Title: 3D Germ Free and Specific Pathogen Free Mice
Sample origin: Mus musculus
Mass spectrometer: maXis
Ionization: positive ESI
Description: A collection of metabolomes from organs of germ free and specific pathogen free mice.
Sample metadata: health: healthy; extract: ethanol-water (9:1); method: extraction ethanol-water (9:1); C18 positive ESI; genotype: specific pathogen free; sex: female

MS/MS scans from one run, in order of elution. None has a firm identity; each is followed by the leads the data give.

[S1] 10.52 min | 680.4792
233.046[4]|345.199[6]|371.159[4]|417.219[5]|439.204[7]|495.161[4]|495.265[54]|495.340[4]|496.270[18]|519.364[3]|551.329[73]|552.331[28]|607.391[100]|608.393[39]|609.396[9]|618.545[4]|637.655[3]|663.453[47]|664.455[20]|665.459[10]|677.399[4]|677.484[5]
[M+NH4]+ of C42H63O4P, probably Tris(2,4-di-tert-butylphenyl)phosphate, CC(C)(C)c1ccc(OP(=O)(Oc2ccc(C(C)(C)C)cc2C(C)(C)C)Oc2ccc(C(C)(C)C)cc2C(C)(C)C)c(C(C)(C)C)c1.
Candidates for C42H63O4P [M+NH4]+, with the chance of each: Tris(2,4-di-tert-butylphenyl)phosphate, CC(C)(C)c1ccc(OP(=O)(Oc2ccc(C(C)(C)C)cc2C(C)(C)C)Oc2ccc(C(C)(C)C)cc2C(C)(C)C)c(C(C)(C)C)c1, p=0.78; none of these, p=0.22
Fragment ions: m/z 663.453 C42H64O4P+ (NH3 lost); m/z 607.391 C38H56O4P+ (C4H11N lost); m/z 551.329 C34H48O4P+; m/z 495.265 C30H40O4P+; m/z 439.204 C26H32O4P+; m/z 417.219 C24H34O4P+

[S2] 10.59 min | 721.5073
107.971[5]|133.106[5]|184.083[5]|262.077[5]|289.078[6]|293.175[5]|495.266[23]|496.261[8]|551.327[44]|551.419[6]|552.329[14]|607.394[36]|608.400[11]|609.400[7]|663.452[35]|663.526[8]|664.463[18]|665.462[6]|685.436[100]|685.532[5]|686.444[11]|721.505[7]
Tentative composition C44H70N2O4P+. Another ion of the same compound would help confirm this.
Fragment ions: m/z 721.505 C44H70N2O4P+ (precursor); m/z 664.463 C42H65O4P+•; m/z 663.452 C42H64O4P+ (C2H6N2 lost); m/z 551.327 C34H48O4P+; m/z 496.261 C29H39NO4P+; m/z 495.266 C30H40O4P+

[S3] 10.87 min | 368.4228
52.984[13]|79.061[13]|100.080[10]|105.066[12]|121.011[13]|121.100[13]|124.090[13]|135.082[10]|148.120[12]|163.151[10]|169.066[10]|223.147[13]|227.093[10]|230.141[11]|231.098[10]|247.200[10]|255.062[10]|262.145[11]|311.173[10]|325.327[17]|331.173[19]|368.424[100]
Tentative composition C25H54N+. This scan alone may not settle the call. Much of the strong signal is not assigned to this ion.

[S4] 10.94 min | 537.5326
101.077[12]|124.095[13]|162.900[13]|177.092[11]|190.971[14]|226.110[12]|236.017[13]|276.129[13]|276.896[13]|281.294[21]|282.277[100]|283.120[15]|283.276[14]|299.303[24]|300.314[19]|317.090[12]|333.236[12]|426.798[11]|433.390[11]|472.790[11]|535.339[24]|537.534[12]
Tentative composition C34H69N2O2+. This scan alone may not settle the call.

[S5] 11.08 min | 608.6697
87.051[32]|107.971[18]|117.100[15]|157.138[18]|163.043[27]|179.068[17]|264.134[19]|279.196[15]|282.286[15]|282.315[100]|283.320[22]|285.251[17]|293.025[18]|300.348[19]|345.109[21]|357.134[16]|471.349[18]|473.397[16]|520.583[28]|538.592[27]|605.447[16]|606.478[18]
Tentative composition C41H86NO+. Much of the strong signal is not assigned to this ion.

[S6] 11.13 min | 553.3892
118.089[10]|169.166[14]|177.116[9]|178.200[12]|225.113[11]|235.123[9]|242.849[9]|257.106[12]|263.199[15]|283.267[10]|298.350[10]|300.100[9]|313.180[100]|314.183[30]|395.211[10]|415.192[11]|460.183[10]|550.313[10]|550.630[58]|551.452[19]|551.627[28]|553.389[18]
Tentative composition C33H54NaO5+. This scan alone may not settle the call.

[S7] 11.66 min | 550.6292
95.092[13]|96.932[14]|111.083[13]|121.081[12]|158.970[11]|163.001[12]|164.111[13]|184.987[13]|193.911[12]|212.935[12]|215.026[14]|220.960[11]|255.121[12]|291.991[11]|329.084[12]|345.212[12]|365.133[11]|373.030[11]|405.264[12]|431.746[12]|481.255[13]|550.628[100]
Tentative composition C38H80N+. This scan alone may not settle the call. Much of the strong signal is not assigned to this ion.

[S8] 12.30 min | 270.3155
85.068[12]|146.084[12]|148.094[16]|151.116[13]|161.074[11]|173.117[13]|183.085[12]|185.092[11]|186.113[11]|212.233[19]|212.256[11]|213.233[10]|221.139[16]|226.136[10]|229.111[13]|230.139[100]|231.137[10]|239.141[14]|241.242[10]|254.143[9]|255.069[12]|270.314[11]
Tentative composition C18H40N+. Much of the strong signal is not assigned to this ion.

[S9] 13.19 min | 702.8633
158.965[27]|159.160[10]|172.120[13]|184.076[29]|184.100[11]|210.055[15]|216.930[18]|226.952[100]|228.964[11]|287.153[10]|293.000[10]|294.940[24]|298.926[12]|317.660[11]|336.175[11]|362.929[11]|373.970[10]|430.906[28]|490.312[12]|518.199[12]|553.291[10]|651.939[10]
Probably not a sample metabolite as such: salt cluster ion, C10H6O16F6Na9+. This scan alone may not settle the call.

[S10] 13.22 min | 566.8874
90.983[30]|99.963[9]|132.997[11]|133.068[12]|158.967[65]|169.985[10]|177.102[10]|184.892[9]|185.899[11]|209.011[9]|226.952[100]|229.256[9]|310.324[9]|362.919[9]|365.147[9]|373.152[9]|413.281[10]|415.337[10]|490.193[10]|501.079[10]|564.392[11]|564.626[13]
Likely inorganic or metal-containing ion. This scan alone may not settle the call.

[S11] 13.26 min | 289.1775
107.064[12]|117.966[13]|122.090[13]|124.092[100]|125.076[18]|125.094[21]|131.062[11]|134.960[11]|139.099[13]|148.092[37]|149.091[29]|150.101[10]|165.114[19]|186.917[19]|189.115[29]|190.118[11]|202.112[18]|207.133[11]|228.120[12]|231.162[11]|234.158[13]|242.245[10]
No formula scored well. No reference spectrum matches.
